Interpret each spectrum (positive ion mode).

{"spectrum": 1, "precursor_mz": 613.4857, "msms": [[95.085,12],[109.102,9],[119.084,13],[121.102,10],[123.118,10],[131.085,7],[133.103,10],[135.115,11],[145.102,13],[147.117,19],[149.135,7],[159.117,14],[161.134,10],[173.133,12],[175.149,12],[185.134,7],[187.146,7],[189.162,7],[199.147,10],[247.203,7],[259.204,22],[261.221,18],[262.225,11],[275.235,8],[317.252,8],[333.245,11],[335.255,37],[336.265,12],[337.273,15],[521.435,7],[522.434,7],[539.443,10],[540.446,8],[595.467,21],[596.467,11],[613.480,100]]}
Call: Ion formula C39H65O5+; adduct and structure open. Retention 14.6 min.

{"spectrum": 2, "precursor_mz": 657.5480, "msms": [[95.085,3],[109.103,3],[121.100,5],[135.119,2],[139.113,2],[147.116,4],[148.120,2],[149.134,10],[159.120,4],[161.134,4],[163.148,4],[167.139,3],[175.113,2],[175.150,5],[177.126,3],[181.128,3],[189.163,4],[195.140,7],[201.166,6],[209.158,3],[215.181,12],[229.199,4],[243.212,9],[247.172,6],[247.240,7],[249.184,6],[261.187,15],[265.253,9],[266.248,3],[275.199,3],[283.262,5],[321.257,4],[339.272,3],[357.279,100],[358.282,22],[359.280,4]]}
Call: C42H73O5+; most likely C42H72O5 as [M+H]+. No structure assigned. Likely class: Steroids and steroid derivatives. This scan alone may not settle the call. Retention 14.7 min.
Possible structures for C42H72O5 [M+H]+ (probability): CCCCCCCCC=CCCCCCCCC(=O)OC1CCC2(C)C(CCC3C2CC(O)C2(C)C(C(C)CCC(=O)O)CCC32)C1 0.12; CCCCCCCCC=CCCCCCCCC(=O)OC1CCC2(C)C(C1)CC(O)C1C2CCC2(C)C(C(C)CCC(=O)O)CCC12 (in silico) 0.09; CCCCCCCCC=CCCCCCCCC(=O)OC1CC2CC(O)CCC2(C)C2CCC3(C)C(C(C)CCC(=O)O)CCC3C12 0.04; none of these 0.75
Annotated peaks: 147.116 C11H15+; 163.148 C12H19+; 215.181 C16H23+; 243.212 C18H27+; 265.253 C18H33O+; 283.262 C18H35O2+; 357.279 C24H37O2+; 359.280 C20H39O5+

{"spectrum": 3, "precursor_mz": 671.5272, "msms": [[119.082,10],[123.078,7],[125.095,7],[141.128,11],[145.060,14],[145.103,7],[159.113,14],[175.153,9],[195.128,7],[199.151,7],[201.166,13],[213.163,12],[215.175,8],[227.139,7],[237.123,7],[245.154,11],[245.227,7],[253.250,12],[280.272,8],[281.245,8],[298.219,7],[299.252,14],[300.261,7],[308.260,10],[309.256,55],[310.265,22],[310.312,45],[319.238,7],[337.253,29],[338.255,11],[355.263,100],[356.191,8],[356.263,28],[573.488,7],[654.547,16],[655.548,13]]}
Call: C42H71O6+; most likely C42H70O6 as [M+H]+. No structure assigned. Retention 14.7 min.

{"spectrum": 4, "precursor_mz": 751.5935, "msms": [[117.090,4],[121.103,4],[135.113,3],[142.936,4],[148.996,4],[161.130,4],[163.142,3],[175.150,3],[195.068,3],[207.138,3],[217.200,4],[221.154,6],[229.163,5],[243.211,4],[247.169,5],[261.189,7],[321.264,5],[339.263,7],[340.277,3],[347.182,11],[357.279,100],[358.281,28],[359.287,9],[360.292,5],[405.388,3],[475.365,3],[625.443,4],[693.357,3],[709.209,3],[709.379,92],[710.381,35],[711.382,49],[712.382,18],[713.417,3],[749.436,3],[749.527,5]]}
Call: Ion formula probably C48H79O6+. This scan alone may not settle the call. Some main peaks are unassigned, so the spectrum may be mixed. Retention 15.1 min.

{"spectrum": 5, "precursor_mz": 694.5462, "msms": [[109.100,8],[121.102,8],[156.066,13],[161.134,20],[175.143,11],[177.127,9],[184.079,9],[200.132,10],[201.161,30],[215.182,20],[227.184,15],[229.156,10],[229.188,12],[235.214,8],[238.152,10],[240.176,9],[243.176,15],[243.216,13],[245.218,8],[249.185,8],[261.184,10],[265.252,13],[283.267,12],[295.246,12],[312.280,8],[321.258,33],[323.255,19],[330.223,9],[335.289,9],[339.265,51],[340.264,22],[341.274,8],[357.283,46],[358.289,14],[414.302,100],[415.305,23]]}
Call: Ion formula probably C44H72NO5+. This scan alone may not settle the call. Retention 15.1 min.

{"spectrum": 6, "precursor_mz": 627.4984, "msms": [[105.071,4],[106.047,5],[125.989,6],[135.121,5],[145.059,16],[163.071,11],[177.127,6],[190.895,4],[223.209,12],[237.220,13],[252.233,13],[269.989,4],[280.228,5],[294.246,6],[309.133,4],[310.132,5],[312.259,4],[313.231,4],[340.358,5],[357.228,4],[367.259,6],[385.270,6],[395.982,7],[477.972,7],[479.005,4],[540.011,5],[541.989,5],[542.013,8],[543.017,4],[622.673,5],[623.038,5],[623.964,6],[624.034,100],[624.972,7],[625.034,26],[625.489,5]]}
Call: Ion formula probably C40H67O5+. This scan alone may not settle the call. Some main peaks are unassigned, so the spectrum may be mixed. Retention 15.1 min.

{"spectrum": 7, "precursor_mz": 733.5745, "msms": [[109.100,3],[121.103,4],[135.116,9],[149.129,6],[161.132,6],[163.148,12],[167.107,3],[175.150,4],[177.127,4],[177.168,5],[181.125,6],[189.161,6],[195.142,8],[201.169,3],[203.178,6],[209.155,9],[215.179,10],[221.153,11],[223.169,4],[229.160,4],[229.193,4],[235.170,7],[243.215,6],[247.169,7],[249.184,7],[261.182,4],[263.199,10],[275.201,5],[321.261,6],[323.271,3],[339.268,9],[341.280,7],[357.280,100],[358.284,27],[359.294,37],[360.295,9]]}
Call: Ion formula probably C48H77O5+. Retention 15.2 min.
Possible structures (probability): CCC=CCC=CCC=CCC=CCC=CCCCCCCCC(=O)OC1CCC2(C)C(CCC3C2CC(O)C2(C)C(C(C)CCC(=O)O)CCC32)C1 as [M+H]+ 0.09; CC(CCC(=O)O)C1CCC2C3CCC4CC(OC(=O)CCC(C)C5CCC6C7CCC8CC(O)CCC8(C)C7CC(O)C56C)CCC4(C)C3CCC12C as [M+H-H2O]+ 0.08; CC(CCC(=O)OC1CCC2(C)C(C1)CC(O)C1C2CCC2(C)C(C(C)CCC(=O)O)CCC12)C1CCC2C3C(O)CC4CCCCC4(C)C3CCC12C as [M+H-H2O]+ 0.05; CC(CCC(=O)OC1CCC2(C)C(CCC3C2CC(O)C2(C)C(C(C)CCC(=O)O)CCC32)C1)C1CCC2C3CCC4CC(O)CCC4(C)C3CCC12C as [M+H-H2O]+ 0.05; CC(CCC(=O)OC1CCC2(C)C(C1)CC(O)C1C2CCC2(C)C(C(C)CCC(=O)O)CCC12)C1CCC2C3CCC4CC(O)CCC4(C)C3CCC12C as [M+H-H2O]+ (in silico) 0.04; none of these 0.69
Annotated peaks: 163.148 C12H19+; 177.127 C12H17O+; 209.155 C13H21O2+; 215.179 C16H23+; 221.153 C14H21O2+; 235.170 C15H23O2+; 247.169 C16H23O2+; 249.184 C16H25O2+; 275.201 C18H27O2+; 339.268 C24H35O+; 357.280 C24H37O2+; 359.294 C24H39O2+

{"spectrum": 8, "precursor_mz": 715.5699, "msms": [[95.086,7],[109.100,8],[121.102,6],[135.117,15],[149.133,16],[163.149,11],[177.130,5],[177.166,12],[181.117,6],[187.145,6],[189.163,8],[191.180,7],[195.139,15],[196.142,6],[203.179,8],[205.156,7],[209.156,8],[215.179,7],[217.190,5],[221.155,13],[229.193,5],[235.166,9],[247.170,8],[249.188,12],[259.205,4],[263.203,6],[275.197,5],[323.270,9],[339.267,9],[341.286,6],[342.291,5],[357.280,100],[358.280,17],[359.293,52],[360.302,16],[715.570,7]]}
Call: Ion formula probably C48H75O4+. This ion alone may not settle the call. Retention 15.2 min.
Annotated peaks: 95.086 C7H11+; 121.102 C9H13+; 135.117 C10H15+; 149.133 C11H17+; 163.149 C12H19+; 189.163 C14H21+; 191.180 C14H23+; 195.139 C12H19O2+; 203.179 C15H23+; 215.179 C16H23+; 221.155 C14H21O2+; 247.170 C16H23O2+; 259.205 C18H27O+; 339.267 C24H35O+; 341.286 C24H37O+; 357.280 C24H37O2+; 359.293 C24H39O2+; 360.302 C24H40O2+•; 715.570 precursor

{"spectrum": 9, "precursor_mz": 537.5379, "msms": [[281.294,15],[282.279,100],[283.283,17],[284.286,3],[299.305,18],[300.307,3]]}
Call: [M+H]+ of C34H68N2O2; a weak lead is N-[2-(hexadecanoylamino)ethyl]hexadecanamide, CCCCCCCCCCCCCCCC(=O)NCCNC(=O)CCCCCCCCCCCCCCC or something close to it. Likely class: Fatty Acyls. Retention 15.2 min.
Possible structures for C34H68N2O2 [M+H]+ (probability): N-[2-(hexadecanoylamino)ethyl]hexadecanamide, CCCCCCCCCCCCCCCC(=O)NCCNC(=O)CCCCCCCCCCCCCCC 0.50; none of these 0.50
Annotated peaks: 281.294 C18H37N2+; 282.279 C18H36NO+; 299.305 C18H39N2O+

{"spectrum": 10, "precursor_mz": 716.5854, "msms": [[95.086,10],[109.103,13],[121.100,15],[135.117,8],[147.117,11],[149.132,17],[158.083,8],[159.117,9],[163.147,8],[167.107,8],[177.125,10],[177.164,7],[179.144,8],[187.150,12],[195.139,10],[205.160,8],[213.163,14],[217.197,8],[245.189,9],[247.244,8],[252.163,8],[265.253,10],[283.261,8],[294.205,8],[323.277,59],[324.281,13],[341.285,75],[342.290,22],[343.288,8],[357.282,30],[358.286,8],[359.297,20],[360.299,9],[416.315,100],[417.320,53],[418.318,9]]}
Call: Ion formula probably C44H78NO6+. This scan alone may not settle the call. Retention 15.2 min.
Annotated peaks: 95.086 C7H11+; 135.117 C10H15+; 147.117 C11H15+; 149.132 C11H17+; 159.117 C12H15+; 167.107 C10H15O2+; 177.164 C13H21+; 179.144 C12H19O+; 187.150 C14H19+; 195.139 C12H19O2+; 205.160 C14H21O+; 217.197 C16H25+; 265.253 C18H33O+; 294.205 C17H28NO3+; 341.285 C24H37O+; 359.297 C24H39O2+; 417.320 C23H45O6+

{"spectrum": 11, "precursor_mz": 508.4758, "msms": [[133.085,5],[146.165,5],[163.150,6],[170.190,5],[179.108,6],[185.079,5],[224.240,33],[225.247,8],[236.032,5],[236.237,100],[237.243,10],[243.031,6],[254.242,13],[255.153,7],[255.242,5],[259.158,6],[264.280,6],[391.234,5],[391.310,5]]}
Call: Tentatively the lipid Cer 32:1;O3 (C32H63NO4, [M+H-H2O]+). This ion alone may not settle the call. Retention 15.2 min.
Annotated peaks: 170.190 C11H24N+; 179.108 C11H15O2+; 236.237 C16H30N+

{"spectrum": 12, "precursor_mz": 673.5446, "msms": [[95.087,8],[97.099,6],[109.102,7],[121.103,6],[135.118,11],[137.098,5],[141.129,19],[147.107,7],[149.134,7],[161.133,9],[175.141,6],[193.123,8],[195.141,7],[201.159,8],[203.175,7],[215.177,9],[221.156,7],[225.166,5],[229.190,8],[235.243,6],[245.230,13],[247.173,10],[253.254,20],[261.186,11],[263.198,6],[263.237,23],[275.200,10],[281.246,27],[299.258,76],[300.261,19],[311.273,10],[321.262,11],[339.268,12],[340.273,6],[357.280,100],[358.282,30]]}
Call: [M+H]+ of C42H72O6; a weak lead is CCCCCCCCC=CCCCCCCCC(=O)OC1CCC2(C)C(C1)CC(O)C1C2CC(O)C2(C)C(C(C)CCC(=O)O)CCC12 or something close to it. Retention 15.2 min.
Annotated peaks: 135.118 C10H15+; 161.133 C12H17+; 193.123 C12H17O2+; 225.166 C17H21+; 235.243 C17H31+; 253.254 C17H33O+; 261.186 C17H25O2+; 263.237 C18H31O+; 299.258 C18H35O3+; 311.273 C23H35+; 339.268 C24H35O+; 357.280 C24H37O2+

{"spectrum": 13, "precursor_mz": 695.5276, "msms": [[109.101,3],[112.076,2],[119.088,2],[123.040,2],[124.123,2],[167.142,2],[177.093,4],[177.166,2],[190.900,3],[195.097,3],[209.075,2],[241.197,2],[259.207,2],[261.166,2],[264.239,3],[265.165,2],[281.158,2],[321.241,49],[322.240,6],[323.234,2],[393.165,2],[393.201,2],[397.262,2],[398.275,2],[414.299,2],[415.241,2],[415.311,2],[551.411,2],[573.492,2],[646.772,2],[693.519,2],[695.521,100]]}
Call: [M+Na]+ of C42H72O6; a weak lead is CCCCCCCCC=CCCCCCCCC(=O)OC1CCC2(C)C(C1)CC(O)C1C2CC(O)C2(C)C(C(C)CCC(=O)O)CCC12 or something close to it. This ion alone may not settle the call. Retention 15.2 min.
Annotated peaks: 109.101 C8H13+; 241.197 C18H25+; 259.207 C18H27O+; 321.241 C18H34NaO3+; 323.234 C21H32NaO+; 695.521 precursor

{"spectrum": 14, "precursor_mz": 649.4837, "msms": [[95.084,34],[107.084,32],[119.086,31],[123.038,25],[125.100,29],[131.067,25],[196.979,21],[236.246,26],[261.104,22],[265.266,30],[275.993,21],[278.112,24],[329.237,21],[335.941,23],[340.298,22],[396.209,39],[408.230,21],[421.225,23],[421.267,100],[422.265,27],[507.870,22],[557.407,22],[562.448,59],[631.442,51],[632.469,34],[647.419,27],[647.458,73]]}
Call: Ion formula probably C40H66NaO5+. This ion alone may not settle the call. Retention 15.3 min.

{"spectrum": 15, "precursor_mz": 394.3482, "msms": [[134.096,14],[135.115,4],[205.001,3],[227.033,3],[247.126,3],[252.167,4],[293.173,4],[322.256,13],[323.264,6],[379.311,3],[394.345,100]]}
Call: Ion formula C28H44N+; adduct and structure open. This scan alone may not settle the call. Retention 15.3 min.

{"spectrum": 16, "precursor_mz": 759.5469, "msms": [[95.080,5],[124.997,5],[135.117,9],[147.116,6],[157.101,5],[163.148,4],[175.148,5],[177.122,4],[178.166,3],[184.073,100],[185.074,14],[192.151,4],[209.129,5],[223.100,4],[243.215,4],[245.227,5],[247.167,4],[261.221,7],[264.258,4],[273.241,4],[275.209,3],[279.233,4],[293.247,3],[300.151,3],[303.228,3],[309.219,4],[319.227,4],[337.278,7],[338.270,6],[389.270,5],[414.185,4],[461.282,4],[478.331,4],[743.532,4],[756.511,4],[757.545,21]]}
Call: Tentatively the lipid SM 39:8;O2 (C44H75N2O6P, [M+H]+). Retention 15.3 min.
Annotated peaks: 135.117 C10H15+; 157.101 C12H13+; 175.148 C13H19+; 184.073 C5H15NO4P+; 209.129 C11H17N2O2+; 245.227 C18H29+; 261.221 C18H29O+; 279.233 C18H31O2+; 319.227 C20H31O3+; 338.270 C20H36NO3+

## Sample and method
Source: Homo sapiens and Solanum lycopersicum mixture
Acquired on: maXis
This injection: extract: 70/30 methanol/water, SPE Oasis HLB; material: mixture of human serum (NIST SRM 1950), human fecal extracts and tomato seedling extract; serum percent: 20
Title: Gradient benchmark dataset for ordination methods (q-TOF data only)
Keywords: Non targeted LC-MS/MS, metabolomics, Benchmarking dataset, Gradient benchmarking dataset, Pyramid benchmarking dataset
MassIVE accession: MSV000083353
